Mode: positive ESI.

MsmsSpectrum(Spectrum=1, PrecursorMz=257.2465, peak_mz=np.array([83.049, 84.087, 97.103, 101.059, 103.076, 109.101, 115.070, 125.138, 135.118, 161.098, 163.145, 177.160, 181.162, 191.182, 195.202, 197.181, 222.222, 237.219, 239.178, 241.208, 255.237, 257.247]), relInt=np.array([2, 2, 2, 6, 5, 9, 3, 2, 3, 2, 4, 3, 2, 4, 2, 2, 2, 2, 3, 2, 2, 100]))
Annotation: Composition C16H33O2+; not identified further. Elutes at 7.6 min.

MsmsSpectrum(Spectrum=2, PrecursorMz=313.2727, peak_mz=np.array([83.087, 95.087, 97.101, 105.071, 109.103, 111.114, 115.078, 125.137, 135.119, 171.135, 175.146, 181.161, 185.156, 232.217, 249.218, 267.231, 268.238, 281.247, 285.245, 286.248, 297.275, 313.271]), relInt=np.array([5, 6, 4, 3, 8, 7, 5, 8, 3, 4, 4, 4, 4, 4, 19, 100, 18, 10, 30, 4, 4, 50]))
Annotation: Composition C19H37O3+; not identified further. This scan alone may not settle the call. Elutes at 7.5 min.
Annotated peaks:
- m/z 313.271 C19H37O3+ (precursor)
- m/z 281.247 C18H33O2+ (loss of CH4O)
- m/z 267.231 C17H31O2+ (loss of C2H6O)
- m/z 97.101 C7H13+

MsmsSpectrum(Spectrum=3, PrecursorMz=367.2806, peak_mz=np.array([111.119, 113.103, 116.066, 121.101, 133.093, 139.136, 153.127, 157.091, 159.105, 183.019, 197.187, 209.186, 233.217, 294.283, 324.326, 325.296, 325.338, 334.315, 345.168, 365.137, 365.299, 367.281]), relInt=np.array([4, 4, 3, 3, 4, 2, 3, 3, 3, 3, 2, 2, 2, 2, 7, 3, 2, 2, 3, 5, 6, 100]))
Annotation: Composition C20H40NaO4+; not identified further. Another ion of the same compound would help confirm this. Elutes at 7.5 min.

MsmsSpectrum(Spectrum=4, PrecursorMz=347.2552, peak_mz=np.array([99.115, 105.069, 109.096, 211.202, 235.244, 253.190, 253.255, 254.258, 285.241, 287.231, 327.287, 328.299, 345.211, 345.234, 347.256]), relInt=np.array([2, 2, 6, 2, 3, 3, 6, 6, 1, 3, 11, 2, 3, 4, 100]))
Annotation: Composition C20H36NaO3+; not identified further. Another ion of the same compound would help confirm this. Elutes at 7.6 min.

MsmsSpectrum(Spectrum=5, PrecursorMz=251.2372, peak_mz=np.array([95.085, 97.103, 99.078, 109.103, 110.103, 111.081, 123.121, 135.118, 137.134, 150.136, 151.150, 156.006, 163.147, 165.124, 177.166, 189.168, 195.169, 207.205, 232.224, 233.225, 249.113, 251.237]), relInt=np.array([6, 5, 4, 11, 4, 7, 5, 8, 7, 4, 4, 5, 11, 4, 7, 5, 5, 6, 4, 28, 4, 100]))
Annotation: Composition C17H31O+; not identified further. Elutes at 7.5 min.

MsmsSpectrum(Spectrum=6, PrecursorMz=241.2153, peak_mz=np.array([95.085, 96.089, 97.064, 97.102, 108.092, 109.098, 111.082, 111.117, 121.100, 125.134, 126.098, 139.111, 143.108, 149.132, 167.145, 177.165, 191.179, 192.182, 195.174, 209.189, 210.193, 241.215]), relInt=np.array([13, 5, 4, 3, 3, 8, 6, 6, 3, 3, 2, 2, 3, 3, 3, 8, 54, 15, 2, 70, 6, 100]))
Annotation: Tentatively the lipid FA 14:1 methyl ester (C15H28O2, [M+H]+). Elutes at 7.6 min.
Annotated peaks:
- m/z 241.215 C15H29O2+ (precursor)
- m/z 209.189 C14H25O+ (loss of CH4O)
- m/z 191.179 C14H23+ (loss of CH6O2)
- m/z 143.108 C8H15O2+ (loss of C7H14)
- m/z 121.100 C9H13+ (loss of C6H16O2)
- m/z 111.117 C8H15+ (loss of C7H14O2)
- m/z 111.082 C7H11O+ (loss of C8H18O)
- m/z 97.102 C7H13+ (loss of C8H16O2)
- m/z 97.064 C6H9O+ (loss of C9H20O)
- m/z 95.085 C7H11+ (loss of C8H18O2)

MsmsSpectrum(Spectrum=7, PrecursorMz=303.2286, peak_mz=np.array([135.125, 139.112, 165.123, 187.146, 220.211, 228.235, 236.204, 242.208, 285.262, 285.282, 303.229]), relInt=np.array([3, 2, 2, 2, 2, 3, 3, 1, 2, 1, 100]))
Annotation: Composition C18H32NaO2+; not identified further. Another ion of the same compound would help confirm this. Elutes at 7.5 min.

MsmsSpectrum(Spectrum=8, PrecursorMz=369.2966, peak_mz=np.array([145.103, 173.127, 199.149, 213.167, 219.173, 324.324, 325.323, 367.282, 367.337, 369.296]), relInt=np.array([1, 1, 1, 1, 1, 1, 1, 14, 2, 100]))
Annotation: Ion formula probably C22H41O4+. This scan alone may not settle the call. Elutes at 7.5 min.

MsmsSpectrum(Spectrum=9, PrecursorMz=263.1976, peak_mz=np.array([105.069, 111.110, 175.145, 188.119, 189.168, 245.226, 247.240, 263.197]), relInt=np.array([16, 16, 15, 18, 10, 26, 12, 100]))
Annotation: Ion formula probably C15H28NaO2+. Another ion of the same compound would help confirm this. Elutes at 7.6 min.

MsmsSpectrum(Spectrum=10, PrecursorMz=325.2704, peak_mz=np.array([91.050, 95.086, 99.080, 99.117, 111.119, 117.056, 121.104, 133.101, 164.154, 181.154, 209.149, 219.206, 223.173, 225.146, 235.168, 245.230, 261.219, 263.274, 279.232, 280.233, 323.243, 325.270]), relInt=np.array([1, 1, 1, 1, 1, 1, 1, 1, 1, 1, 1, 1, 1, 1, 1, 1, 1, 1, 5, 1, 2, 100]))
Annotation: Composition C20H37O3+; not identified further. This scan alone may not settle the call. Elutes at 7.5 min.

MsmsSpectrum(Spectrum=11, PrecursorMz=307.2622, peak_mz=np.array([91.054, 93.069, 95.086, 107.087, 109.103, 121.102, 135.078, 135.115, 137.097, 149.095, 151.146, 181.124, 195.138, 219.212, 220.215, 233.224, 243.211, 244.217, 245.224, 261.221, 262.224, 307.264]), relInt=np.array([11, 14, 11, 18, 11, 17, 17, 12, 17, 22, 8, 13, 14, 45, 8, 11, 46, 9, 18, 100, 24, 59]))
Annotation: Composition C20H35O2+; not identified further. Elutes at 7.4 min.
Annotated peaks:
- m/z 307.264 C20H35O2+ (precursor)
- m/z 261.221 C18H29O+ (loss of C2H6O)
- m/z 243.211 C18H27+ (loss of C2H8O2)
- m/z 219.212 C16H27+ (loss of C4H8O2)
- m/z 195.138 C12H19O2+ (loss of C8H16)
- m/z 149.095 C10H13O+ (loss of C10H22O)
- m/z 137.097 C9H13O+ (loss of C11H22O)
- m/z 121.102 C9H13+ (loss of C11H22O2)
- m/z 107.087 C8H11+
- m/z 95.086 C7H11+
- m/z 93.069 C7H9+
- m/z 91.054 C7H7+

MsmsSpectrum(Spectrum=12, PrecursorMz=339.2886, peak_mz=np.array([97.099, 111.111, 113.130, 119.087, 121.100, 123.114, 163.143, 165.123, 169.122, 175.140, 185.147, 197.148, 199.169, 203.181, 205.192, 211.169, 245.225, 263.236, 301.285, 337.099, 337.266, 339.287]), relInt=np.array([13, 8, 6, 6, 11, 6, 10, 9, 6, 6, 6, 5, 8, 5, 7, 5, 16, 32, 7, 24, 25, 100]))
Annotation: Tentatively the lipid FA 18:2 ester of propylene glycol (C21H38O3, [M+H]+). Elutes at 7.4 min.

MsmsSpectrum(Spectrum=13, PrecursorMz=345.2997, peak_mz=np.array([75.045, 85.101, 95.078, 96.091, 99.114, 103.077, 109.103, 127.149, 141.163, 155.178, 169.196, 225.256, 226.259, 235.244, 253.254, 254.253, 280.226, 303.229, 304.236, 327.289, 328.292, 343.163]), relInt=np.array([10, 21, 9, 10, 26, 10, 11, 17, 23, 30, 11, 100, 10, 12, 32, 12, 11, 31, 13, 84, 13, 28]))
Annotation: Tentatively the lipid MG 17:0 (C20H40O4, [M+H]+). Elutes at 7.5 min.
Annotated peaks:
- m/z 327.289 C20H39O3+ (loss of H2O)
- m/z 253.254 C17H33O+ (loss of C3H8O3)
- m/z 225.256 C16H33+ (loss of C4H8O4)
- m/z 155.178 C11H23+ (loss of C9H18O4)
- m/z 141.163 C10H21+
- m/z 127.149 C9H19+
- m/z 85.101 C6H13+
- m/z 75.045 C3H7O2+

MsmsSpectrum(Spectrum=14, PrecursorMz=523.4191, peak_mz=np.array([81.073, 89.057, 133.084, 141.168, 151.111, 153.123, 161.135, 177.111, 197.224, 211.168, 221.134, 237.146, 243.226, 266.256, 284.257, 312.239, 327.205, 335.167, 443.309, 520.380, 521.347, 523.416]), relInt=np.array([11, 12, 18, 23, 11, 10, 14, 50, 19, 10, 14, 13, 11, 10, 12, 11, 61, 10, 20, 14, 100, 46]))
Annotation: Ion C28H59O8+, likely [M+H]+ of C28H58O8; structure open. Some main peaks are unassigned, so the spectrum may be mixed. Elutes at 7.4 min.

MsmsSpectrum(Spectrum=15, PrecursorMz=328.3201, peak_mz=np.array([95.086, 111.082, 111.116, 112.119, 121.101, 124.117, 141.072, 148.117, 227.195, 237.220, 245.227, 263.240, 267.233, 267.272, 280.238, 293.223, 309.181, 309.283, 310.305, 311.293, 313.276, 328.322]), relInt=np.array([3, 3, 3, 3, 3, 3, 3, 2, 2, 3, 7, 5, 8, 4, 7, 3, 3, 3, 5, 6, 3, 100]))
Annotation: Ion formula probably C20H42NO2+. Elutes at 7.5 min.

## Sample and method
Organism or sample type: Homo sapiens
Mass spectrometer: maXis
Preparation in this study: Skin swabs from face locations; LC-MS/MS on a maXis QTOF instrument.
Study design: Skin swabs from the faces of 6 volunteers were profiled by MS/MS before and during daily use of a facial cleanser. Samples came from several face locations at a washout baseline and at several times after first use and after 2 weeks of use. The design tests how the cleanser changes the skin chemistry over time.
Run details: material: facial skin swab; time: day 14, 88 hours after use; treatment: Colgate facial cleanser
Title: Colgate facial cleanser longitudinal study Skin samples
